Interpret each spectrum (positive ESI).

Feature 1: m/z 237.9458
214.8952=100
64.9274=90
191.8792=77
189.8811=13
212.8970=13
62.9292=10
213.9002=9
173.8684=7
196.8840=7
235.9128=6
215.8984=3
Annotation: Reads as inorganic or metal-containing ion. Estimated probability 0.80. The spectrum may be mixed. Elutes at 1854 s. Collision energy 53.

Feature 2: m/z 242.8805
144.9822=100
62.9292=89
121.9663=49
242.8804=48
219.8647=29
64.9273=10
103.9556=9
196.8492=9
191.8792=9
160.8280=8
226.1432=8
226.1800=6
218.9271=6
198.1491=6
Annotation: Reads as inorganic or metal-containing ion. Estimated probability 0.80. Elutes at 1854 s. Collision energy 53.

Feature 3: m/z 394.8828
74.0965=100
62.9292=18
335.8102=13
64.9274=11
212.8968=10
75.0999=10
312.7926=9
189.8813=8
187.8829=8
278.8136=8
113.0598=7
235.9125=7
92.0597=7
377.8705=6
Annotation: Reads as inorganic or metal-containing ion. Estimated probability 0.80. Elutes at 1855 s. Collision energy 53.

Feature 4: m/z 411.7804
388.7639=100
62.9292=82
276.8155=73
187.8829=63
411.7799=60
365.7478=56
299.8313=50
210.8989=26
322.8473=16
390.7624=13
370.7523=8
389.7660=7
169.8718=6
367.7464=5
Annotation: Reads as inorganic or metal-containing ion. Estimated probability 0.80. Elutes at 1856 s. Collision energy 53.

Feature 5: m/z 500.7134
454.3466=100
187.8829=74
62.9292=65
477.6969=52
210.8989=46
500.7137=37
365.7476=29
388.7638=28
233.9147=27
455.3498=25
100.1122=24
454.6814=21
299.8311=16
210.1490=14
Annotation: Reads as inorganic or metal-containing ion. Estimated probability 0.80. Elutes at 1857 s. Collision energy 53.

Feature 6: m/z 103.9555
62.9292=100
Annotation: Reads as inorganic or metal-containing ion. Estimated probability 0.80. Elutes at 1858 s. Collision energy 53.

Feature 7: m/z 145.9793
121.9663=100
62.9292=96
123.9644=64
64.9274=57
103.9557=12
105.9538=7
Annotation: Reads as inorganic or metal-containing ion. Estimated probability 0.80. The spectrum may be mixed. Elutes at 1858 s. Collision energy 53.

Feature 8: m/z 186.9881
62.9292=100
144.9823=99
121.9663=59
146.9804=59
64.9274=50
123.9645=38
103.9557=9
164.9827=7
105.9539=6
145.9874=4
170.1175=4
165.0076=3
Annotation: Reads as inorganic or metal-containing ion. Estimated probability 0.80. Elutes at 1858 s. Collision energy 53.

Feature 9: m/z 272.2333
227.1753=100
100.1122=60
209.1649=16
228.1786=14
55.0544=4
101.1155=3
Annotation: Neutral losses: C2H7N to 227.1753. Formula candidates: C14H30N3O2+ 0.90. If right, neutral C14H29N3O2, [M+H]+. Assuming C14H30N3O2+: peaks explained: 227.1753 C12H23N2O2+, 209.1649 C12H21N2O+, 100.1122 C6H14N+, 55.0544 C4H7+. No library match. Elutes at 1859 s. Collision energy 53.

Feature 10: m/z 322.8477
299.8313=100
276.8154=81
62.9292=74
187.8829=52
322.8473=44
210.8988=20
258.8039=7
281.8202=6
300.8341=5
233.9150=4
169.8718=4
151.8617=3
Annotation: Reads as inorganic or metal-containing ion. Estimated probability 0.80. Elutes at 1859 s. Collision energy 53.

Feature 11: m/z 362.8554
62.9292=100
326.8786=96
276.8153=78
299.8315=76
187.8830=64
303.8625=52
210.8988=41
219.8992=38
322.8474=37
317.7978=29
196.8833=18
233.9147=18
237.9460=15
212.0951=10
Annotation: Reads as inorganic or metal-containing ion. Estimated probability 0.80. Elutes at 1860 s. Collision energy 53.

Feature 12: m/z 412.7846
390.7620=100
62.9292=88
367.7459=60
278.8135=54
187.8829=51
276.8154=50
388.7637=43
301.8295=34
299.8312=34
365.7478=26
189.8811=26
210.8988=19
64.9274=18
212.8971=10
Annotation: Reads as inorganic or metal-containing ion. Estimated probability 0.80. Elutes at 1861 s. Collision energy 53.

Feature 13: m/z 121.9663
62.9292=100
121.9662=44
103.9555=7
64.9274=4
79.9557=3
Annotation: Reads as inorganic or metal-containing ion. Estimated probability 0.80. Elutes at 1861 s. Collision energy 53.

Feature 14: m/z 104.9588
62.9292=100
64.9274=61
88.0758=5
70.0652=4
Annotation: Reads as inorganic or metal-containing ion. Estimated probability 0.80. Elutes at 1862 s. Collision energy 53.

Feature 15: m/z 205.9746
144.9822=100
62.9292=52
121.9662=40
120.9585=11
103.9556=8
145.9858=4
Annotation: Reads as inorganic or metal-containing ion. Estimated probability 0.65. Elutes at 1862 s. Collision energy 53.

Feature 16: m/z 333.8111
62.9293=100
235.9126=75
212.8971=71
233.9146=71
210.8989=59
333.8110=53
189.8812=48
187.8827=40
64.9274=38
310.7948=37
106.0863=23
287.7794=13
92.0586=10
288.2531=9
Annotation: Reads as inorganic or metal-containing ion. Estimated probability 0.80. Elutes at 1864 s. Collision energy 53.

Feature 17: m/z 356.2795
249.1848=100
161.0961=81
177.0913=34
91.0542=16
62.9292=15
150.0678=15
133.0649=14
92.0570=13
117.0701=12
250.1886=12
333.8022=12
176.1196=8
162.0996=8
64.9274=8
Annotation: Fragments with one fitting formula: 117.0701 C9H9+, 91.0542 C7H7+. Formula candidates: C20H38NO4+ 0.41. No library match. Elutes at 1864 s. Collision energy 53.

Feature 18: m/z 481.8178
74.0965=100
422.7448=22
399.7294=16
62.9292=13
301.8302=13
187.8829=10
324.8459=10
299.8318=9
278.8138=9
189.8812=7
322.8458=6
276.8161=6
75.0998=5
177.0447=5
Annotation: Reads as inorganic or metal-containing ion. Estimated probability 0.80. Elutes at 1864 s. Collision energy 53.

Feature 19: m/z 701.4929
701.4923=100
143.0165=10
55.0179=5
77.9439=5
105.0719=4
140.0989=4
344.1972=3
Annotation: Tentative composition C36H66N6NaO6+. This ion alone may not settle the call. Elutes at 1865 s. Collision energy 53.

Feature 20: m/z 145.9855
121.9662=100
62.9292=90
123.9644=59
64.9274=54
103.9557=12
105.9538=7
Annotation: Reads as inorganic or metal-containing ion. Estimated probability 0.80. Elutes at 1866 s. Collision energy 53.

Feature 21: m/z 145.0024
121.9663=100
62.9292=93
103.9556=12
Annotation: Reads as inorganic or metal-containing ion. Estimated probability 0.80. The spectrum may be mixed. Elutes at 1866 s. Collision energy 53.

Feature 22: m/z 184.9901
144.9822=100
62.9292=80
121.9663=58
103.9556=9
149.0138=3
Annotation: Reads as inorganic or metal-containing ion. Estimated probability 0.80. Elutes at 1866 s. Collision energy 53.

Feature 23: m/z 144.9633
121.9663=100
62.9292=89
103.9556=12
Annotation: Reads as inorganic or metal-containing ion. Estimated probability 0.80. The spectrum may be mixed. Elutes at 1866 s. Collision energy 53.

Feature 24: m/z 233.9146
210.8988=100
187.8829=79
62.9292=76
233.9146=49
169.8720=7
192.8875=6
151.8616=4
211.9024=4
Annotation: Reads as inorganic or metal-containing ion. Estimated probability 0.80. Elutes at 1867 s. Collision energy 53.

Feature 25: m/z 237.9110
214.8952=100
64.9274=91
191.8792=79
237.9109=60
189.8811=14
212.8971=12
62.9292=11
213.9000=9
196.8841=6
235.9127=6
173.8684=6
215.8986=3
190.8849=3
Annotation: Reads as inorganic or metal-containing ion. Estimated probability 0.80. Elutes at 1867 s. Collision energy 53.

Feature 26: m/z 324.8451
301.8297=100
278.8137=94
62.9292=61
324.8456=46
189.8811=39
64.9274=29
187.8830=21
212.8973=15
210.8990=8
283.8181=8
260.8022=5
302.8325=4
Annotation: Reads as inorganic or metal-containing ion. Estimated probability 0.80. Elutes at 1867 s. Collision energy 53.

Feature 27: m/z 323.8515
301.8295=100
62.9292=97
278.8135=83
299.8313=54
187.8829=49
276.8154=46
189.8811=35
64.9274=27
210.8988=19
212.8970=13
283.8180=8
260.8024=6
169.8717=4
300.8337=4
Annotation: Reads as inorganic or metal-containing ion. Estimated probability 0.80. Elutes at 1868 s. Collision energy 53.

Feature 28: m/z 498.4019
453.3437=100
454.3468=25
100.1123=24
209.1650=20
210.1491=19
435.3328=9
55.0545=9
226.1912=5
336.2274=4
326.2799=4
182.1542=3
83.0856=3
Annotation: Neutral losses: C2H7N to 453.3437. Fragments with one fitting formula: 100.1123 C6H14N+, 55.0545 C4H7+. Formula: undetermined. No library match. Elutes at 1868 s. Collision energy 53.

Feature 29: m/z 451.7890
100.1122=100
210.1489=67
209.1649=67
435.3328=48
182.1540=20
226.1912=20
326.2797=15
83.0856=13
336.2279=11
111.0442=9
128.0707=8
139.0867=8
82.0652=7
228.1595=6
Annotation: Fragments with one fitting formula: 139.0867 C7H11N2O+, 128.0707 C6H10NO2+, 111.0442 C6H7O2+, 100.1122 C6H14N+, 83.0856 C6H11+, 82.0652 C5H8N+. Formula: undetermined. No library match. Elutes at 1868 s. Collision energy 53.

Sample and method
Instrument: Thermo Q Exactive Orbitrap
Run type: pooled QC
Method: MS/MS positive mode
This injection: chromatography: HILIC; SeQuant ZIC-pHILIC (150 x 4.2 mm, 5 um); material: Cultured cells
Dataset: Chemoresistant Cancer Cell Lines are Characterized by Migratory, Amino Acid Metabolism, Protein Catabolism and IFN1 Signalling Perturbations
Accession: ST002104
